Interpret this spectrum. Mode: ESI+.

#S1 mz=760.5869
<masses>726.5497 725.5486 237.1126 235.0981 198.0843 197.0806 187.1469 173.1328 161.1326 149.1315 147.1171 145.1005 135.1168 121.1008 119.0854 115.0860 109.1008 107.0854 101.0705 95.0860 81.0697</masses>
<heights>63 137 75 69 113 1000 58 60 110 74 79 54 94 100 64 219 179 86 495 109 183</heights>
<assignment>"" "C49H73O4+ loss of H2O + NH3" "" "" "" "C10H13O4+" "C14H19+" "C13H17+" "C12H17+" "C11H17+" "C11H15+" "C11H13+" "C10H15+" "C9H13+" "C9H11+" "" "C8H13+" "C8H11+" "" "C7H11+" "C6H9+"</assignment>
Call: Ion formula probably C49H78NO5+. Estimated probability 0.84. Observed at 1393 s.

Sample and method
Organism or sample type: Vibrio coralliilyticus
MS platform: impact II
Study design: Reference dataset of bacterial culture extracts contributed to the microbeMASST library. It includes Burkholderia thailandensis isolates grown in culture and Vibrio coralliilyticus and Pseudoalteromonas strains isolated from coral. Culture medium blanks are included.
Material: bacterial culture from coral isolate
Extract: dried (lyophilized) material
